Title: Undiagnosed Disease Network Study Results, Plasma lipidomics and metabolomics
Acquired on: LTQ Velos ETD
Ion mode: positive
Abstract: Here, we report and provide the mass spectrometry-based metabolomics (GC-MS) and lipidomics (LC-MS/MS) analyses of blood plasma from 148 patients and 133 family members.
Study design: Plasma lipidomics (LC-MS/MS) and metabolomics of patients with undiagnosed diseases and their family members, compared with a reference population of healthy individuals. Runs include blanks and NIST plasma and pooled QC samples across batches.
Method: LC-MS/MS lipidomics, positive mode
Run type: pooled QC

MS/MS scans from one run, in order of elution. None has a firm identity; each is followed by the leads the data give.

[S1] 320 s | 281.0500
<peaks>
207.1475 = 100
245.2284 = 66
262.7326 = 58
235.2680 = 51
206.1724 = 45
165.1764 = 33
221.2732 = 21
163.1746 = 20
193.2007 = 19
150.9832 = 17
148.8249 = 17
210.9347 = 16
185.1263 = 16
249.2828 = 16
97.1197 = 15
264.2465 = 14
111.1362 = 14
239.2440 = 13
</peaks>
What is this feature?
No annotation.

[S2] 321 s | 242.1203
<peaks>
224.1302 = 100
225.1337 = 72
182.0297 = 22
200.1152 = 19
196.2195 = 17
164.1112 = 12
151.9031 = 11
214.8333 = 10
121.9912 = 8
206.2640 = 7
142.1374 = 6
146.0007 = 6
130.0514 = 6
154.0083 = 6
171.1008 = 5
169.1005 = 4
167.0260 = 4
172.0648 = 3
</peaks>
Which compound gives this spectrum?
Best ion formula, uncertain: C12H20NO2S+. A better scan would help confirm this. Some main peaks are unassigned, so the spectrum may be mixed.

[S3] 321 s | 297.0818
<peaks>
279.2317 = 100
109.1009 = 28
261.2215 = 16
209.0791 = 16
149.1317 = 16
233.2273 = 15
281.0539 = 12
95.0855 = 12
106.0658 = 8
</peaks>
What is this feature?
Fragments with one fitting formula: 95.0855 C7H11+.

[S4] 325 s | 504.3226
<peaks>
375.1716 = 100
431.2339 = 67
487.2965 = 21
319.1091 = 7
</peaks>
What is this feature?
Best ion formula, uncertain: C29H47NO4P+.
Annotated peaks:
  319.1091 = C17H20O4P+
  375.1716 = C21H28O4P+
  431.2339 = C25H36O4P+
  487.2965 = C29H44O4P+
Structure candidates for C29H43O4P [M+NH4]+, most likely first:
  CC(C)(C)c1cc2c(c(C(C)(C)C)c1)OP(=O)(O)Oc1c(cc(C(C)(C)C)cc1C(C)(C)C)C2 (0.47)
  none of these (0.53)

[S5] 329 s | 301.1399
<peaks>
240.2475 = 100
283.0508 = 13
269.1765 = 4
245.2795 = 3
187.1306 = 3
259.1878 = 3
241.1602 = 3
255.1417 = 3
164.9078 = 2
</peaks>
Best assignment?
Ion formula C16H22NaO4+; adduct and structure open. Another ion of the same compound would help confirm this. Some main peaks are unassigned, so the spectrum may be mixed.

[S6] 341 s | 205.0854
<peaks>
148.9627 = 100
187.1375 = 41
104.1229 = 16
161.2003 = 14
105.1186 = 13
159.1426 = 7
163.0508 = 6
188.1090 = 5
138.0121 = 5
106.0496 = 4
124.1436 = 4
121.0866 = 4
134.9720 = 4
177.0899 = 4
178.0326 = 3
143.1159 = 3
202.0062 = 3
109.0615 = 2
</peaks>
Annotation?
Best ion formula, uncertain: C12H13O3+. A better scan would help confirm this. Some main peaks are unassigned, so the spectrum may be mixed.

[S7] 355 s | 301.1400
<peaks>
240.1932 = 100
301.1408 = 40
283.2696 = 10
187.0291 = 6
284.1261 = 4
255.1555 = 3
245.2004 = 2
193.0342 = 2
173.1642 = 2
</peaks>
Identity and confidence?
Ion formula C16H22NaO4+; adduct and structure open. Another ion of the same compound would help confirm this.

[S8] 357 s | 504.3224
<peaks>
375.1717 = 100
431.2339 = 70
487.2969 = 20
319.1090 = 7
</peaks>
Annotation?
Best ion formula, uncertain: C29H47NO4P+.
Annotated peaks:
  319.1090 = C17H20O4P+
  375.1717 = C21H28O4P+
  431.2339 = C25H36O4P+
  487.2969 = C29H44O4P+
Structure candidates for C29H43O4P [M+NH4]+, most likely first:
  CC(C)(C)c1cc2c(c(C(C)(C)C)c1)OP(=O)(O)Oc1c(cc(C(C)(C)C)cc1C(C)(C)C)C2 (0.47)
  none of these (0.53)
